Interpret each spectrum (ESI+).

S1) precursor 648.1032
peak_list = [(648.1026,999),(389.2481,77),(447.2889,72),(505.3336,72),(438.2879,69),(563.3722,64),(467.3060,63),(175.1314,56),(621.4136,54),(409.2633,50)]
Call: No annotation. RT = 688 s

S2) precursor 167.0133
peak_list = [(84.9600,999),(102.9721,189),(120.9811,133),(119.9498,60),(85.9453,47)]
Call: Likely calcium adduct ion: CaC5H7N2O2+. RT = 750 s

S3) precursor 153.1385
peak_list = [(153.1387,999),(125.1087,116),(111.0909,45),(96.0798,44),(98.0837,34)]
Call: Tentative composition C9H17N2+. A better scan would help confirm this. RT = 720 s

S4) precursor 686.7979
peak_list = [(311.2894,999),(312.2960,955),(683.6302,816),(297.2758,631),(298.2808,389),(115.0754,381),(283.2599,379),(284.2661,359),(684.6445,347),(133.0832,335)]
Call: Not annotated. RT = 601 s

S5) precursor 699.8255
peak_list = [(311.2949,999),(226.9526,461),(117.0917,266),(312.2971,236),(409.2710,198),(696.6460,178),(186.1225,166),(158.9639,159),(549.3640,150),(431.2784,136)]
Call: Low-mass fragments fit 117.0917 C6H13O2+. RT = 720 s

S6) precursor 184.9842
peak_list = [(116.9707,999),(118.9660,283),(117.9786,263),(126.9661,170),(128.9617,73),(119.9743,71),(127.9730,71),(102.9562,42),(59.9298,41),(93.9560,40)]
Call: Likely inorganic or metal-containing ion. RT = 687 s

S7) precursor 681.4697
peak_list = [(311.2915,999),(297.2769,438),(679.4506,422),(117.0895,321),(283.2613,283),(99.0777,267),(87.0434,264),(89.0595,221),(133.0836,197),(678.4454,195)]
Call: Low-mass fragments fit 89.0595 C4H9O2+, 87.0434 C4H7O2+. Commonly read as 89.0595 (polyethylene glycol unit), though other structures fit. RT = 633 s

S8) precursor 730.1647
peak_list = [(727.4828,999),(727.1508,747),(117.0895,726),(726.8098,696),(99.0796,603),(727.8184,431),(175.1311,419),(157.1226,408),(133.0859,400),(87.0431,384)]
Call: Unknown. RT = 639 s

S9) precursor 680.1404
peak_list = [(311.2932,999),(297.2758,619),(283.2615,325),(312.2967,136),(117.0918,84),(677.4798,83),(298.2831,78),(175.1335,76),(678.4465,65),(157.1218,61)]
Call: Low-mass fragments fit 117.0918 C6H13O2+. RT = 588 s

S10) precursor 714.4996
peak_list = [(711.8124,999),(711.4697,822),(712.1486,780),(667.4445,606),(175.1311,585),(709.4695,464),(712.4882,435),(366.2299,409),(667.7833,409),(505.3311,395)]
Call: No confident match or formula. RT = 709 s

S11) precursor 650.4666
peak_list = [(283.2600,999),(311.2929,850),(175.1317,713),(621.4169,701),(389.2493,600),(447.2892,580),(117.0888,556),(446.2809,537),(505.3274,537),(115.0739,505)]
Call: No confident match or formula. RT = 642 s

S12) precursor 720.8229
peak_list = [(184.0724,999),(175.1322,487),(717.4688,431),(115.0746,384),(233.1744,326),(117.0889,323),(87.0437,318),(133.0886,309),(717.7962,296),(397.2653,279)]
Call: Low-mass fragments fit 87.0437 C4H7O2+. RT = 609 s

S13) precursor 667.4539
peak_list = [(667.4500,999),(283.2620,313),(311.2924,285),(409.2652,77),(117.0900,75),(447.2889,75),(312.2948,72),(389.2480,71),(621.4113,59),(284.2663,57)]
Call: Mass differences fit C2H6O to 621.4113. RT = 704 s

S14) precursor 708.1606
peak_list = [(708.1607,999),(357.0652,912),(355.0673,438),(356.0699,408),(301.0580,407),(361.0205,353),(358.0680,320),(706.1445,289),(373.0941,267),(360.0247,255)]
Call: Tentative formulas, best first: C20H39NO24P+, score 0.10. RT = 596 s

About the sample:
Species: Rattus norvegicus
Mass spectrometer: impact
Preparation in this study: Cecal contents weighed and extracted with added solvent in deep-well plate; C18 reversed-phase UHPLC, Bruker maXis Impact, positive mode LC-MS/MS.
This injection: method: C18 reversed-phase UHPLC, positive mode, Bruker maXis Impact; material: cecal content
Keywords: GNPS, Metabolomics
